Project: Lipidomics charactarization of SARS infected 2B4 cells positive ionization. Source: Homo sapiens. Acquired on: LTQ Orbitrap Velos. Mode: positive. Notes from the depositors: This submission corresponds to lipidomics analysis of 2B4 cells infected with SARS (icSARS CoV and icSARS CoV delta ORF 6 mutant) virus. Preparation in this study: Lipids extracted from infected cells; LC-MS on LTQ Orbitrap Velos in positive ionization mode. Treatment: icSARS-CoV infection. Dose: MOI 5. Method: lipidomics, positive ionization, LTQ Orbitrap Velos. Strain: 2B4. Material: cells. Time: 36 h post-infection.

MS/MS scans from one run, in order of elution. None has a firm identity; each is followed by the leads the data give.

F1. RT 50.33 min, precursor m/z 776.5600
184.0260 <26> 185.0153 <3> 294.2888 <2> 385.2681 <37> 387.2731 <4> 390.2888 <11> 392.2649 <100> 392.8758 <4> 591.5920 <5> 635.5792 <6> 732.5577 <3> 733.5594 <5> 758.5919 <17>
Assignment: Ion formula probably C45H79NO7P+. This scan alone may not settle the call.

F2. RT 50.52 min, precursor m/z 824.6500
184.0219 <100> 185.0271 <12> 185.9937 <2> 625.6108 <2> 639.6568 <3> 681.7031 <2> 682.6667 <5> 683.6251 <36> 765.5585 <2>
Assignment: Ion formula probably C48H91NO7P+. This scan alone may not settle the call. Some main peaks are unassigned, so the spectrum may be mixed.

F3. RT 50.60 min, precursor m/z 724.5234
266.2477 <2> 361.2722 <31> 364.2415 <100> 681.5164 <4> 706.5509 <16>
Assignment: Ion formula C41H75NO7P+; adduct and structure open. This scan alone may not settle the call.

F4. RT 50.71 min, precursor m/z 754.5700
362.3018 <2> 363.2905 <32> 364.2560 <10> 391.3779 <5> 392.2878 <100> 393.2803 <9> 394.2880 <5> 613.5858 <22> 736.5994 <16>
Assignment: Ion formula C43H81NO7P+; adduct and structure open. Some main peaks are unassigned, so the spectrum may be mixed.

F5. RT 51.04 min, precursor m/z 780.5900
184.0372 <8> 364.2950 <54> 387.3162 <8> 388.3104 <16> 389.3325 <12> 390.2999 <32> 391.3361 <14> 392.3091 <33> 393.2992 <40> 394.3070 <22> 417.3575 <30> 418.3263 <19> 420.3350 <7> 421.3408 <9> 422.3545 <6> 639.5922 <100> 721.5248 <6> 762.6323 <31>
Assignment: Ion formula probably C45H83NO7P+. This scan alone may not settle the call.

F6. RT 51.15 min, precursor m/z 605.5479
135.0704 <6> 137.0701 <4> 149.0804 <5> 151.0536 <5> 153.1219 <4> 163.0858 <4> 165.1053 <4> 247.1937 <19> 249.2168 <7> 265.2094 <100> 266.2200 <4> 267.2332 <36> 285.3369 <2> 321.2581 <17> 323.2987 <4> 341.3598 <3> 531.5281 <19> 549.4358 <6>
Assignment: Ion formula probably C39H73O4+. This scan alone may not settle the call.

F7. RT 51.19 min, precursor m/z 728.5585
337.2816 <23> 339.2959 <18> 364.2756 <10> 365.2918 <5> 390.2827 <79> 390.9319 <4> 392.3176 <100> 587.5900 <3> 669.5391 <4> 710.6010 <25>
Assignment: Ion formula probably C41H79NO7P+. This scan alone may not settle the call.

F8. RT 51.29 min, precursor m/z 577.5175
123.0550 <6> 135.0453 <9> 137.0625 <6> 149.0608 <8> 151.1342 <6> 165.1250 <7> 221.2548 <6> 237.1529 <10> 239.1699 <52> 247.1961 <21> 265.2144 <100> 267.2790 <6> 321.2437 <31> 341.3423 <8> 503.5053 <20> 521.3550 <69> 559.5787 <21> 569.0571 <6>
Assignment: Ion formula probably C37H69O4+. This scan alone may not settle the call.
